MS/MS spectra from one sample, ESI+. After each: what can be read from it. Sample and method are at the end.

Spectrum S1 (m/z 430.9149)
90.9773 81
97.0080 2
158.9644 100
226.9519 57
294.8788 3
Likely salt cluster ion: C6H6O12Na7+. Estimated probability 0.84. tR 32.9 min. Energy setting: 27.5.

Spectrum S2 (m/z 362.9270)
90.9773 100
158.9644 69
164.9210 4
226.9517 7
Likely salt cluster ion: C5H5O10Na6+. Estimated probability 0.94. tR 32.9 min. Energy setting: 27.5.

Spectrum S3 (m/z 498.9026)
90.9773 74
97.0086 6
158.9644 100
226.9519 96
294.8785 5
Likely salt cluster ion: C7H3O10F6Na6+. Estimated probability 0.96. tR 32.9 min. Energy setting: 27.5.

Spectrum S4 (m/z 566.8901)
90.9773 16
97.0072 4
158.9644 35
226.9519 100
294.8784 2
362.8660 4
Reads as inorganic or metal-containing ion. Estimated probability 0.80. tR 32.9 min. Energy setting: 27.5.

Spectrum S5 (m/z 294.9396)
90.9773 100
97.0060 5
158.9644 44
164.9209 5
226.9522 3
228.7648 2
Reads as inorganic or metal-containing ion. Estimated probability 0.80. tR 32.9 min. Energy setting: 27.5.

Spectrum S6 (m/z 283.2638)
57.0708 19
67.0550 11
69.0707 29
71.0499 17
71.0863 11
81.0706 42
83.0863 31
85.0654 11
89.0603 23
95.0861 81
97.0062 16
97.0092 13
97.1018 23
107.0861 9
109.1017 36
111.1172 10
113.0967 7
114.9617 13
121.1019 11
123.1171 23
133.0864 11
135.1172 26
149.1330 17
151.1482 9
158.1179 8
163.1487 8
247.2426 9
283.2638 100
C18H35O2+; most likely C18H34O2 as [M+H]+. No structure assigned. Estimated probability 0.78. tR 32.9 min. Energy setting: 27.5.
Assigned peaks: 57.0708 C4H9+ | 67.0550 C5H7+ | 69.0707 C5H9+ | 71.0499 C4H7O+ | 71.0863 C5H11+ | 81.0706 C6H9+ | 83.0863 C6H11+ | 85.0654 C5H9O+ | 95.0861 C7H11+ | 97.1018 C7H13+ | 107.0861 C8H11+ | 109.1017 C8H13+ | 111.1172 C8H15+ | 113.0967 C7H13O+ | 121.1019 C9H13+ | 123.1171 C9H15+ | 135.1172 C10H15+ | 149.1330 C11H17+ | 151.1482 C11H19+ | 247.2426 C18H31+ | 283.2638 C18H35O2+ (precursor)

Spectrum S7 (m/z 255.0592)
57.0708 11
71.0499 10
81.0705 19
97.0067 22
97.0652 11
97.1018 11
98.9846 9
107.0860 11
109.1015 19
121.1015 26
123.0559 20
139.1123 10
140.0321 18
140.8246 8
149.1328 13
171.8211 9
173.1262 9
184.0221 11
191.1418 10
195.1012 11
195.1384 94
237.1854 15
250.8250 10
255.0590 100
By mass alone: 123.0559 C6H7N2O+. The spectrum may be mixed. tR 32.9 min. Energy setting: 27.5.

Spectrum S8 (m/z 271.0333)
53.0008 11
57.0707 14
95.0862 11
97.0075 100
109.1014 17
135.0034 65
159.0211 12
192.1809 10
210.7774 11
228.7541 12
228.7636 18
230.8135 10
Not annotated. tR 32.9 min. Energy setting: 27.5.

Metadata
Organism: Homo sapiens
Acquired on: Thermo Q Exactive Orbitrap
Extract: ACN phase
Time: day 6
Material: Adipocyte spheroids
Strain: TERT-hWA
Method: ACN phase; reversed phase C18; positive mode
Treatment: adipogenic differentiation cocktail
Dataset: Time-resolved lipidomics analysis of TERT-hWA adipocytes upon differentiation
